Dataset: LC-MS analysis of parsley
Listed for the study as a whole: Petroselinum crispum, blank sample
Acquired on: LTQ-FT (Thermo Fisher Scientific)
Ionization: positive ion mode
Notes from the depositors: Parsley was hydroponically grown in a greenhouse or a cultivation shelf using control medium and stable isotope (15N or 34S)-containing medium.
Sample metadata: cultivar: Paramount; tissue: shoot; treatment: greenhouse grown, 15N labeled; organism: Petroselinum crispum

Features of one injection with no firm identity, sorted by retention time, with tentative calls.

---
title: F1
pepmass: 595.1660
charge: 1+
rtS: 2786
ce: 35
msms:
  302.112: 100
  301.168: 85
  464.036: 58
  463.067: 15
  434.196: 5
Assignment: Composition C27H31O15+; not identified further. A better scan would help confirm this. Some main peaks are unassigned, so the spectrum may be mixed.

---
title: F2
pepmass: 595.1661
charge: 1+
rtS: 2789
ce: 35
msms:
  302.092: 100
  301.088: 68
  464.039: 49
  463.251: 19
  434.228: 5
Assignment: Composition C27H31O15+; not identified further. A better scan would help confirm this.

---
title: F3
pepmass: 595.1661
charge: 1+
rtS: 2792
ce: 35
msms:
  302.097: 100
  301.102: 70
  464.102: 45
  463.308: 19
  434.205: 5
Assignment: Composition C27H31O15+; not identified further. A better scan would help confirm this.

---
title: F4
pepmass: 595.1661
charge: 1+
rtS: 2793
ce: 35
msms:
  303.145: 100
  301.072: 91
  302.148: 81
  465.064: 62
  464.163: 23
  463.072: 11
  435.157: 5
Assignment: Best ion formula, uncertain: C27H31O15+. A better scan would help confirm this.

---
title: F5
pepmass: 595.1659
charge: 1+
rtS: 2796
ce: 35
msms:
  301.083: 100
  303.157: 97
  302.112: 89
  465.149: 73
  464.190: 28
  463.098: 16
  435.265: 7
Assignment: Best ion formula, uncertain: C27H31O15+. A better scan would help confirm this.

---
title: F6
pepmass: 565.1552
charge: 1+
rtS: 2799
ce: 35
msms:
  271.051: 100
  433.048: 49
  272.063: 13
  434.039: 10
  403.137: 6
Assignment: Best ion formula, uncertain: C26H29O14+. A better scan would help confirm this. Some main peaks are unassigned, so the spectrum may be mixed.

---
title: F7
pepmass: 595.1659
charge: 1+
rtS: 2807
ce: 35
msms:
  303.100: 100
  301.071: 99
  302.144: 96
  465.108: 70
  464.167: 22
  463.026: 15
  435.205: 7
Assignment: Composition C27H31O15+; not identified further. A better scan would help confirm this.

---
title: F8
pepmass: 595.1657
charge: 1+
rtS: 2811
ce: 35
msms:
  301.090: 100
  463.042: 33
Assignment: Best ion formula, uncertain: C27H31O15+. A better scan would help confirm this.

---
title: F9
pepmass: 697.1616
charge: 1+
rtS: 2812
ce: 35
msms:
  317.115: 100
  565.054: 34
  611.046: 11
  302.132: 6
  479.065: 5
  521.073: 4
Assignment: Formula candidates: C22H39N2O19P2+, score 0.33. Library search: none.

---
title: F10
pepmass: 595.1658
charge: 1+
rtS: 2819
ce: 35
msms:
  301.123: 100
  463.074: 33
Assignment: Composition C27H31O15+; not identified further. A better scan would help confirm this. (p = 0.94).
Peak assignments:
  301.123 = C21H17O2+
  463.074 = C17H19O15+

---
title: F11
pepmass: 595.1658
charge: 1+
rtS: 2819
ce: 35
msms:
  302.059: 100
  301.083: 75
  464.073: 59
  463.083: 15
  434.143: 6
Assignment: Composition C27H31O15+; not identified further. A better scan would help confirm this.

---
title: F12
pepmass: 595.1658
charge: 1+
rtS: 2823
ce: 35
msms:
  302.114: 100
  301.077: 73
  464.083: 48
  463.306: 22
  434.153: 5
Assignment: Composition C27H31O15+; not identified further. A better scan would help confirm this. (p = 0.95).
Peak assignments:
  301.077 = C9H17O11+
  302.114 = C17H18O5+•

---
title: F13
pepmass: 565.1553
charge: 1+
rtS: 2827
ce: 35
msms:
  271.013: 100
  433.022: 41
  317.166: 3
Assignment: Composition C26H29O14+; not identified further. A better scan would help confirm this.

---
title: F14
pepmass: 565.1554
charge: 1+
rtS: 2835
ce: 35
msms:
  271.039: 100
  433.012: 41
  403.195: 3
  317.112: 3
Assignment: Best ion formula, uncertain: C26H29O14+. A better scan would help confirm this. (p = 0.81).
Ranked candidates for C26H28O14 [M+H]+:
  CC(=O)OCC1OC(OC2=CC(=O)c3c(O)c(C)c(C)c(O)c3C2=O)C(OC(C)=O)C(OC(C)=O)C1OC(C)=O, p=13%
  not listed, p=87%

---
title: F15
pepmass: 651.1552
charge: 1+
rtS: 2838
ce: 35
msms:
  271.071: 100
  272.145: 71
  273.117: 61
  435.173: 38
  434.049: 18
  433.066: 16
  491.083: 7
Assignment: Formula candidates: C37H26F3N2O4S+, score 0.32. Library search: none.

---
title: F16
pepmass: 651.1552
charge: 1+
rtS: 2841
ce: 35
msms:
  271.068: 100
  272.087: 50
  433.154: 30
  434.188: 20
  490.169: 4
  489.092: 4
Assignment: Best ion formula, uncertain: C29H31O17+. A better scan would help confirm this.

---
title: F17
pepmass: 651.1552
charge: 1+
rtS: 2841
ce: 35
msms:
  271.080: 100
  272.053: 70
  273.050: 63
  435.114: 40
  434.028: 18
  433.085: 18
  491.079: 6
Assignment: Best ion formula, uncertain: C29H31O17+. A better scan would help confirm this.

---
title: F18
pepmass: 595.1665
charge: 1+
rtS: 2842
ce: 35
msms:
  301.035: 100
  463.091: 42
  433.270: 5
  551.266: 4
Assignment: Best ion formula, uncertain: C27H31O15+. (p = 0.89).
Peak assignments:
  301.035 = C15H9O7+

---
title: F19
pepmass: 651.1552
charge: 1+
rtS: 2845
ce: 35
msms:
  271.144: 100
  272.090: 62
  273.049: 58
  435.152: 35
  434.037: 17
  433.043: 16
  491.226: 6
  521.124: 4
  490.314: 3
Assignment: Best ion formula, uncertain: C29H31O17+. A better scan would help confirm this. Some main peaks are unassigned, so the spectrum may be mixed.
